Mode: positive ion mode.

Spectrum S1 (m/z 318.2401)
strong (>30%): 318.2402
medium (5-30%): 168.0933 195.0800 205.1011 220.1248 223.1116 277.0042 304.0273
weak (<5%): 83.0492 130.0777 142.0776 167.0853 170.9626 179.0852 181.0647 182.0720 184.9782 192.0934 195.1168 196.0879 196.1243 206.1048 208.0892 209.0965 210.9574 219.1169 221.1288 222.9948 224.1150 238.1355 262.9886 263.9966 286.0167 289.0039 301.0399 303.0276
Composition C18H33NNaO2+; not identified further. This ion alone may not settle the call. Observed at 10.4 min.

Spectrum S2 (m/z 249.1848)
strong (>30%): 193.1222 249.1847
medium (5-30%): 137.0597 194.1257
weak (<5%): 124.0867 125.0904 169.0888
Tentatively 3',5'-Bis(tert-butyl)-4'-hydroxyacetophenone, CC(=O)c1cc(C(C)(C)C)c(O)c(C(C)(C)C)c1 (C16H24O2, [M+H]+). Observed at 10.3 min.
Candidates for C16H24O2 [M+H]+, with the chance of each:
- 3',5'-Bis(tert-butyl)-4'-hydroxyacetophenone, CC(=O)c1cc(C(C)(C)C)c(O)c(C(C)(C)C)c1, p=70%
- methyl 3,5-ditert-butylbenzoate, COC(=O)c1cc(C(C)(C)C)cc(C(C)(C)C)c1, p=6%
- 3,5-ditert-butyl-2-methoxybenzaldehyde, COc1c(C=O)cc(C(C)(C)C)cc1C(C)(C)C, p=4%
- something else, p=20%
Assigned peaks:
- 249.1847 C16H25O2+ (precursor)
- 193.1222 C12H17O2+ loss of C4H8
- 137.0597 C8H9O2+

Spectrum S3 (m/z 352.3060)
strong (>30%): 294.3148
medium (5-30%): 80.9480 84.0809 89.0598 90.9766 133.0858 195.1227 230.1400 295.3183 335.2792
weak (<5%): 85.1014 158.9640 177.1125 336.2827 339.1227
Tentative composition C18H42NO5+. Observed at 10.4 min.

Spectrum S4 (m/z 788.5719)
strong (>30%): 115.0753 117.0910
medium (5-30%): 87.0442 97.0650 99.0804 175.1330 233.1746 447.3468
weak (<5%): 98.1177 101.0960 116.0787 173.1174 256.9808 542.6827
Tentative composition C39H82NO14+. Observed at 10.2 min.
Candidates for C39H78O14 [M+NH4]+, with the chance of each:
- CC(O)COC(C)COC(C)COC(C)COC(C)COC(C)COC(C)COC(C)COC(C)COC(C)COC(C)COC(C)COCC1CO1 (in silico), p=16%
- something else, p=84%
Assigned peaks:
- 233.1746 C12H25O4+
- 175.1330 C9H19O3+
- 117.0910 C6H13O2+
- 115.0753 C6H11O2+
- 101.0960 C6H13O+
- 99.0804 C6H11O+
- 97.0650 C6H9O+
- 87.0442 C4H7O2+

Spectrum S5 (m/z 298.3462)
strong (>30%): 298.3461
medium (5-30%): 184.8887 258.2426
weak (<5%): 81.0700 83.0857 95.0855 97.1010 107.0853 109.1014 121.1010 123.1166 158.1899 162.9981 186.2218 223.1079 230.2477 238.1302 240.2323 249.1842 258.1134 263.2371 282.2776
Tentative composition C20H44N+. This scan alone may not settle the call. Observed at 10.3 min.

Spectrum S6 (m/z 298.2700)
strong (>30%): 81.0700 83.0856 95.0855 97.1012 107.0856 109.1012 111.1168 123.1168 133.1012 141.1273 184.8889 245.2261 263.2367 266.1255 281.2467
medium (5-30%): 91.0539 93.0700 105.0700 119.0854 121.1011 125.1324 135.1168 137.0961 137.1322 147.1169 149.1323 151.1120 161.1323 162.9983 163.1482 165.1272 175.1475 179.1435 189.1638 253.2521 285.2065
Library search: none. No formula scored well. Fragments with one fitting formula: 97.1012 C7H13+, 95.0855 C7H11+, 93.0700 C7H9+, 91.0539 C7H7+, 83.0856 C6H11+, 81.0700 C6H9+. Observed at 10.5 min.

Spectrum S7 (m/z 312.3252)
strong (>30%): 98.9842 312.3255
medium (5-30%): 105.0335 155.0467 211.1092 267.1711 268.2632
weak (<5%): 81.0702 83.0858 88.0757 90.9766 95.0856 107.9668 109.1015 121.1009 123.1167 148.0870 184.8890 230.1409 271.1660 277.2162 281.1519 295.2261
Tentative composition C20H42NO+. This spectrum alone may not be enough to confirm it. Observed at 10.2 min.

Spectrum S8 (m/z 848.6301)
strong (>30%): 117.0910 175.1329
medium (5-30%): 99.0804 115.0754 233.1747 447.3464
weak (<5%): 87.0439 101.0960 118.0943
Likely CC(O)COC(C)COC(C)COC(C)COC(C)COC(C)COC(C)COC(C)COC(C)COC(C)COC(C)COC(C)COC(C)COC(C)CO (C42H86O15, [M+NH4]+). Observed at 10.3 min.
Candidates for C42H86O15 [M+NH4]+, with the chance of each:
- CC(O)COC(C)COC(C)COC(C)COC(C)COC(C)COC(C)COC(C)COC(C)COC(C)COC(C)COC(C)COC(C)COC(C)CO, p=78%
- something else, p=22%
Assigned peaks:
- 447.3464 C28H47O4+
- 233.1747 C12H25O4+
- 175.1329 C9H19O3+
- 117.0910 C6H13O2+
- 115.0754 C6H11O2+
- 101.0960 C6H13O+
- 99.0804 C6H11O+

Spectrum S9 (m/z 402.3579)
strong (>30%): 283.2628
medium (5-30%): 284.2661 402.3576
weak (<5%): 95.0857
Likely 2-hexadecanoyloxyethyl-bis(2-hydroxyethyl)-methylazanium, CCCCCCCCCCCCCCCC(=O)OCC[N+](C)(CCO)CCO or a close isomer (C23H48NO4, [M]+). Observed at 10.2 min.
Candidates, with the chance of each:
- 2-hexadecanoyloxyethyl-bis(2-hydroxyethyl)-methylazanium, CCCCCCCCCCCCCCCC(=O)OCC[N+](C)(CCO)CCO as [M]+, p=70%
- 2-[2-[2-(methylamino)ethoxy]ethoxy]ethyl hexadecanoate, CCCCCCCCCCCCCCCC(=O)OCCOCCOCCNC as [M+H]+, p=5%
- something else, p=25%
Assigned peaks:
- 402.3576 C23H48NO4+ (precursor)
- 283.2628 C18H35O2+

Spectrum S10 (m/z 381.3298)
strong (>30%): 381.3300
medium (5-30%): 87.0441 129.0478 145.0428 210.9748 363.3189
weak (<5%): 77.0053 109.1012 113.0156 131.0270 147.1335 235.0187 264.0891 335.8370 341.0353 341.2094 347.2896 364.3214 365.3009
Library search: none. No formula scored well. Mass differences fit H2O to 363.3189. Fragments with one fitting formula: 109.1012 C8H13+, 87.0441 C4H7O2+. Observed at 10.2 min.

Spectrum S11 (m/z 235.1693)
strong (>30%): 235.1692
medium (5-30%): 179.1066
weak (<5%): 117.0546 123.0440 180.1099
Likely 3,5-Ditert-butyl-4-hydroxybenzaldehyde, CC(C)(C)c1cc(C=O)cc(C(C)(C)C)c1O (C15H22O2, [M+H]+). Observed at 10.3 min.
Candidates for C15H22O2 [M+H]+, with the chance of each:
- 3,5-Ditert-butyl-4-hydroxybenzaldehyde, CC(C)(C)c1cc(C=O)cc(C(C)(C)C)c1O, p=82%
- 3,5-Di-tert-butylsalicylaldehyde, CC(C)(C)c1cc(C=O)c(O)c(C(C)(C)C)c1, p=5%
- something else, p=13%
Assigned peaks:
- 235.1692 C15H23O2+ (precursor)
- 179.1066 C11H15O2+ from *c1cc(C=O)cc(C(C)(C)C)c1O
- 123.0440 C7H7O2+

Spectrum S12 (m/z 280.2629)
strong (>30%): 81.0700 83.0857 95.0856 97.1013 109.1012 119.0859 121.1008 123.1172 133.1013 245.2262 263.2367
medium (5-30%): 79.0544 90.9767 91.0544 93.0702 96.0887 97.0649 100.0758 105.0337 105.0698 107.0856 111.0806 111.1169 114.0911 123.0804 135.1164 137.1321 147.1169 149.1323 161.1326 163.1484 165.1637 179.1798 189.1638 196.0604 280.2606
Likely the lipid FA 18:2 amide (C18H33NO, [M+H]+). Observed at 10.1 min.
Assigned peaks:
- 280.2606 C18H34NO+ (precursor)
- 263.2367 C18H31O+ loss of NH3
- 245.2262 C18H29+ loss of H2O + NH3
- 179.1798 C13H23+
- 165.1637 C12H21+
- 163.1484 C12H19+
- 149.1323 C11H17+
- 147.1169 C11H15+
- 137.1321 C10H17+
- 135.1164 C10H15+
- 133.1013 C10H13+
- 123.1172 C9H15+
- 123.0804 C8H11O+
- 121.1008 C9H13+
- 119.0859 C9H11+
- 114.0911 C6H12NO+
- 111.1169 C8H15+
- 111.0806 C7H11O+
- 109.1012 C8H13+
- 107.0856 C8H11+
- 105.0698 C8H9+
- 100.0758 C5H10NO+
- 97.1013 C7H13+
- 97.0649 C6H9O+
- 95.0856 C7H11+
- 93.0702 C7H9+
- 91.0544 C7H7+
- 83.0857 C6H11+
- 81.0700 C6H9+
- 79.0544 C6H7+

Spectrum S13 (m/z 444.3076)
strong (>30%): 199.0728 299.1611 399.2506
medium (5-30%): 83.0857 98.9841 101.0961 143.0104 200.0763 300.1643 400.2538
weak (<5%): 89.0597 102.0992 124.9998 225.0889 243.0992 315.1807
C20H47NO7P+; most likely C20H43O7P as [M+NH4]+. No structure assigned. Observed at 10.4 min.
Candidates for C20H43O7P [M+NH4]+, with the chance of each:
- CCCCCCOCCOP(=O)(OCCOCCCC)OCCOCCCC (in silico), p=10%
- something else, p=90%
Assigned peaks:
- 399.2506 C18H40O7P+ loss of C2H7N
- 299.1611 C12H28O6P+
- 199.0728 C6H16O5P+
- 143.0104 C2H8O5P+
- 101.0961 C6H13O+
- 98.9841 H4O4P+
- 83.0857 C6H11+

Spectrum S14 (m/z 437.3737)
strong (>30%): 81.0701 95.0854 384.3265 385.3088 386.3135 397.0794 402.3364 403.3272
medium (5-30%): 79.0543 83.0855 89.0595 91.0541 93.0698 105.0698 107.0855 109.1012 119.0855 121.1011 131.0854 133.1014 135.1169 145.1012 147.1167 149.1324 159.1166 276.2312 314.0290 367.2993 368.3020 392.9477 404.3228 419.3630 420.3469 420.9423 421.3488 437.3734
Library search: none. No formula scored well. Mass differences fit NH3 to 420.3469, H2O to 419.3630, H2O + NH3 to 402.3364. Fragments with one fitting formula: 159.1166 C12H15+, 149.1324 C11H17+, 147.1167 C11H15+, 145.1012 C11H13+, 135.1169 C10H15+, 133.1014 C10H13+, 131.0854 C10H11+, 121.1011 C9H13+, 119.0855 C9H11+, 109.1012 C8H13+, 107.0855 C8H11+, 105.0698 C8H9+, 95.0854 C7H11+, 93.0698 C7H9+, 91.0541 C7H7+, 89.0595 C4H9O2+, 83.0855 C6H11+, 81.0701 C6H9+, 79.0543 C6H7+. Observed at 10.3 min.

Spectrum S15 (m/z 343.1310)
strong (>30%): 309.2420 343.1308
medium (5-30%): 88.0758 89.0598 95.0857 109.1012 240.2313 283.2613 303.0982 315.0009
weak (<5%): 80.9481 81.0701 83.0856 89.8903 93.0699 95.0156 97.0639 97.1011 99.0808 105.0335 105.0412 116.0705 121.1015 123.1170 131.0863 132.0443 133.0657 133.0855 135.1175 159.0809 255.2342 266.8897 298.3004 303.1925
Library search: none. No formula scored well. Fragments with one fitting formula: 135.1175 C10H15+, 131.0863 C10H11+, 123.1170 C9H15+, 121.1015 C9H13+, 116.0705 C5H10NO2+, 109.1012 C8H13+, 99.0808 C6H11O+, 97.1011 C7H13+, 95.0857 C7H11+, 93.0699 C7H9+, 89.0598 C4H9O2+, 88.0758 C4H10NO+, 83.0856 C6H11+, 81.0701 C6H9+. Often a marker: 89.0598 (polyethylene glycol unit); isomers are possible. Observed at 10.1 min.

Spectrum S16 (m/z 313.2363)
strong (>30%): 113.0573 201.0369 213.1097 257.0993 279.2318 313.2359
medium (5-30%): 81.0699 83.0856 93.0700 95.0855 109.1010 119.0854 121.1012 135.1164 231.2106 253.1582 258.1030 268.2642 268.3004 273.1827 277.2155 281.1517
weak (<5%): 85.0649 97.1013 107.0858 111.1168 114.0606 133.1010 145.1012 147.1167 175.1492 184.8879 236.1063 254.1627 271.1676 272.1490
Tentative composition C18H33O4+. This scan alone may not settle the call. Some main peaks are unassigned, so the spectrum may be mixed. Observed at 10.3 min.

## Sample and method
MS platform: Q Exactive
Run type: blank
Method: positive mode
Data set: Marine DOM Hawaii K-Bay Survey
